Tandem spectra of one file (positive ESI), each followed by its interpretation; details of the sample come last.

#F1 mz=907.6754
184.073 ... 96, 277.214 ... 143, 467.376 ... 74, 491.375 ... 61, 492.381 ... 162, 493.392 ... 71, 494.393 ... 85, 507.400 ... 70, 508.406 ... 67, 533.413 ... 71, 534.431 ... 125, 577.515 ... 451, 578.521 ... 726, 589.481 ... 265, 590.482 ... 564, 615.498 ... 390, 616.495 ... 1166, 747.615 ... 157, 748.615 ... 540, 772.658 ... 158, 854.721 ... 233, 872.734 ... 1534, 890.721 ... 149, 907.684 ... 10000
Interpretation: The ion is C55H96KO7+. Likely class: Glycerolipids. Another ion of the same compound would help confirm this. Estimated probability 0.93. RT = 526 s

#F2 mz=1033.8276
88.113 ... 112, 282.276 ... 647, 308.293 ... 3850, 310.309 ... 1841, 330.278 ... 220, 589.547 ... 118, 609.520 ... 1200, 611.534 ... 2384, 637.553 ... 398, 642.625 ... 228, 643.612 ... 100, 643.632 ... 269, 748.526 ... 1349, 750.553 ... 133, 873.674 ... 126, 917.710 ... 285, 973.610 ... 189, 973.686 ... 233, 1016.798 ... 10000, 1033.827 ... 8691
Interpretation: Fragments: 748.526 C43H75NO7P+, 310.309 C20H40NO+. Ion formula probably C61H114N2O8P+. RT = 524 s

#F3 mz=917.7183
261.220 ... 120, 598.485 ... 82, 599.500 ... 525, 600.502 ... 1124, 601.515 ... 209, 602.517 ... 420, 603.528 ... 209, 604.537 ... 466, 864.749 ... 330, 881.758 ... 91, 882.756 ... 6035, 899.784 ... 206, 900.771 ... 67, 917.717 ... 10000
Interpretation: The ion is C57H98NaO7+. Another ion of the same compound would help confirm this. RT = 550 s

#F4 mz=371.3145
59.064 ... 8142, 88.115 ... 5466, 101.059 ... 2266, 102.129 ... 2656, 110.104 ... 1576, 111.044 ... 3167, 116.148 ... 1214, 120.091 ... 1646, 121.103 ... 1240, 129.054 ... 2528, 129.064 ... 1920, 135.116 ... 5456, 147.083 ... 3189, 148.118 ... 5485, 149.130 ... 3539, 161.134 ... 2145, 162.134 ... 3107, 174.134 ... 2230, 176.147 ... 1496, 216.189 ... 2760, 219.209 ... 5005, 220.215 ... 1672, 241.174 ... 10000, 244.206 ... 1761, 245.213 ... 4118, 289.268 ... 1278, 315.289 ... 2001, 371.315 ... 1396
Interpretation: Main product ions: 315.289 C19H39O3+, 135.116 C10H15+, 129.054 C6H9O3+, 111.044 C6H7O2+, 101.059 C5H9O2+. Ion formula probably C22H43O4+. RT = 532 s

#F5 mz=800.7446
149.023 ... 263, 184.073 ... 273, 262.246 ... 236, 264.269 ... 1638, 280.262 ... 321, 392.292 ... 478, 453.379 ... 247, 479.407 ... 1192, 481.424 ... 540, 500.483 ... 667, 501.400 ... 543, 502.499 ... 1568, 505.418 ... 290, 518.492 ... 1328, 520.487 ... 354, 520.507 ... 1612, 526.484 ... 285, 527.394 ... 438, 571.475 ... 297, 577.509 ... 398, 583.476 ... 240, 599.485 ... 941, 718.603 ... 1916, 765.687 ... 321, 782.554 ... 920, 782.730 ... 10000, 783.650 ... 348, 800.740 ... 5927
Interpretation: Fragments: 520.507 C34H66NO2+, 518.492 C34H64NO2+, 502.499 C34H64NO+, 500.483 C34H62NO+, 479.407 C30H55O4+, 264.269 C18H34N+. Ion C52H98NO4+, likely [M+H]+ of C52H97NO4; structure open. RT = 565 s

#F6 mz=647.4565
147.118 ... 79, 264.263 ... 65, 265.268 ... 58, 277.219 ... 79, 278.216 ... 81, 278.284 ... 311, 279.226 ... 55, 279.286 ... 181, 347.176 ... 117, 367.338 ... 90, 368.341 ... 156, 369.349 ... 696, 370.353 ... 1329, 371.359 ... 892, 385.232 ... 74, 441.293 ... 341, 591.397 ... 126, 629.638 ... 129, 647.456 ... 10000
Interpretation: Ion formula probably C42H64O3P+. The call may need more than this one scan. RT = 540 s

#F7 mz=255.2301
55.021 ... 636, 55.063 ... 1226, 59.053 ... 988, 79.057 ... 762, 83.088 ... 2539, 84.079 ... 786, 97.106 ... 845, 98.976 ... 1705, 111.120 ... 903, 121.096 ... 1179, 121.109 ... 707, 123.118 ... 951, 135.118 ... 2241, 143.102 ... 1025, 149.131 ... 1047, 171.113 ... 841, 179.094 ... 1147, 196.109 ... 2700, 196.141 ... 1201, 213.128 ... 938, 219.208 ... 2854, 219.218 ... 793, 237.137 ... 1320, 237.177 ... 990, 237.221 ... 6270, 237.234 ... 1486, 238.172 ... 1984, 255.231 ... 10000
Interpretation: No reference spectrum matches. No formula scored well. Precursor loses H2O to 237.221. RT = 507 s

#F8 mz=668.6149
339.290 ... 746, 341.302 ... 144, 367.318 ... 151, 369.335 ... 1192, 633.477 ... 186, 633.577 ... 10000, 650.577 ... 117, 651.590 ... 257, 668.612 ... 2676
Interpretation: The ion is C41H82NO5+. This scan alone may not settle the call. RT = 533 s

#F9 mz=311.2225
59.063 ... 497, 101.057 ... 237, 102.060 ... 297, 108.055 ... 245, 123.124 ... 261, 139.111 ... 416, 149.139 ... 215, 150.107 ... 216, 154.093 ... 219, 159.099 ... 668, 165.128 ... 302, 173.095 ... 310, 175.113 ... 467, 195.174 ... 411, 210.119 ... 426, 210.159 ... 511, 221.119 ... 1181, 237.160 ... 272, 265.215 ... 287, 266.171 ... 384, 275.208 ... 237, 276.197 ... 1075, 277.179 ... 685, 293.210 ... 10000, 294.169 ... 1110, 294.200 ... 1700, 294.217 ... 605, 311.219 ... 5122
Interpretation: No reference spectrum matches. Ranked ion formulas (unconfirmed): C18H31O4+, score 0.61. If right, neutral C18H30O4, [M+H]+. If C18H31O4+: main product ions: 293.210 C18H29O3+, 277.179 C17H25O3+. RT = 525 s

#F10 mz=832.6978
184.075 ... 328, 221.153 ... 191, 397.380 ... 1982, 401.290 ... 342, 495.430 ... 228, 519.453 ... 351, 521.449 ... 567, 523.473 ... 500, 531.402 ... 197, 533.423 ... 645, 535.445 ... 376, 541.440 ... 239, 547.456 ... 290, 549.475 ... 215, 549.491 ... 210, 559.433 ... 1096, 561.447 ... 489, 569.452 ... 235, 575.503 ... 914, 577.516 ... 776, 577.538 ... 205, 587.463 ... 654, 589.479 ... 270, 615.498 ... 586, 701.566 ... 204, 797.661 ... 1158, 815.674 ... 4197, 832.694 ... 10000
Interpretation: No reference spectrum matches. No formula scored well. Precursor loses NH3 to 815.674, H2O + NH3 to 797.661. RT = 525 s

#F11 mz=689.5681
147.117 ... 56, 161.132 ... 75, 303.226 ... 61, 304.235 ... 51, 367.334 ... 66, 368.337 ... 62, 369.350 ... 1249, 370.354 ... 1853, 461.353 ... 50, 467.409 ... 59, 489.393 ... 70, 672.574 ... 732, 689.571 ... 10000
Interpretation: The ion is C41H78NaO6+. Another ion of the same compound would help confirm this. RT = 543 s

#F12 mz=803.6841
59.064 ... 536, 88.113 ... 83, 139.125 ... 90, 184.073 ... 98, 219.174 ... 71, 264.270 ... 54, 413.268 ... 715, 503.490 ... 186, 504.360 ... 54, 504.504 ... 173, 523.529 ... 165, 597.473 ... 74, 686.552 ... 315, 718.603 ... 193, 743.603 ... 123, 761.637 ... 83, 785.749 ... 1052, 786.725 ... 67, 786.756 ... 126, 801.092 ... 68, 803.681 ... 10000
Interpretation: The ion is C49H91N2O6+. Another ion of the same compound would help confirm this. RT = 561 s

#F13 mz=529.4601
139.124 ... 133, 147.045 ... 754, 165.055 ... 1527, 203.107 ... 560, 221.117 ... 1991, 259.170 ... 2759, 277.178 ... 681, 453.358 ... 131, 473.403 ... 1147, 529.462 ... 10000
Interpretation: Fragment formulas: 259.170 C17H23O2+, 221.117 C13H17O3+, 165.055 C9H9O3+, 147.045 C9H7O2+. Tentatively CCCCCCCCCCCCCCCCCCOC(=O)C=Cc1cc(C(C)(C)C)c(O)c(C(C)(C)C)c1 or a related isomer (C35H60O3, [M+H]+). Estimated probability 0.67. RT = 499 s.
Ranked candidates for C35H60O3 [M+H]+: 0.67 CCCCCCCCCCCCCCCCCCOC(=O)C=Cc1cc(C(C)(C)C)c(O)c(C(C)(C)C)c1; 0.33 none of these

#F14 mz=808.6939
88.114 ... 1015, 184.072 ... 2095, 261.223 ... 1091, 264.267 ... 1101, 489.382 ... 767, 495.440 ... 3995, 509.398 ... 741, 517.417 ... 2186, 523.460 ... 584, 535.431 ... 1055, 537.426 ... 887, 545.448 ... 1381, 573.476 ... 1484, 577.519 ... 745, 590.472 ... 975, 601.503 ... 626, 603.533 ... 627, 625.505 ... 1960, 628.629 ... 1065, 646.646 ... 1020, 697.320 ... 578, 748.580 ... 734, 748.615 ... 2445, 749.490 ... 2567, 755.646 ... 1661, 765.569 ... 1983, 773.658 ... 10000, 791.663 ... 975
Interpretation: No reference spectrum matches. No formula scored well. Precursor loses H2O + NH3 to 773.658, C6H10O5 to 646.646. RT = 513 s

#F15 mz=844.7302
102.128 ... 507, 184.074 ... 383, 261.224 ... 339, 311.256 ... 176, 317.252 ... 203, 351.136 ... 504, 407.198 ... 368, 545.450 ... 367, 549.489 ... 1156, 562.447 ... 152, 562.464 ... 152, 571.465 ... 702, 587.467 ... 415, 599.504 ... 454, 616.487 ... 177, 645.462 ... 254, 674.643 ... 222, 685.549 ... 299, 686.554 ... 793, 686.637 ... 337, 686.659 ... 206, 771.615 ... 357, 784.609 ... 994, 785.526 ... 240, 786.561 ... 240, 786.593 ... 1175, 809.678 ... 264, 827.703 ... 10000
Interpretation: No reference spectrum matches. No formula scored well. Precursor loses NH3 to 827.703. By mass alone: 102.128 C6H16N+. RT = 539 s

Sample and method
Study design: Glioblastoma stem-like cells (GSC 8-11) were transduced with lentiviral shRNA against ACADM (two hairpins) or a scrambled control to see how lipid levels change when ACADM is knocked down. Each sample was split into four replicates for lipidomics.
Run type: pooled QC
Title: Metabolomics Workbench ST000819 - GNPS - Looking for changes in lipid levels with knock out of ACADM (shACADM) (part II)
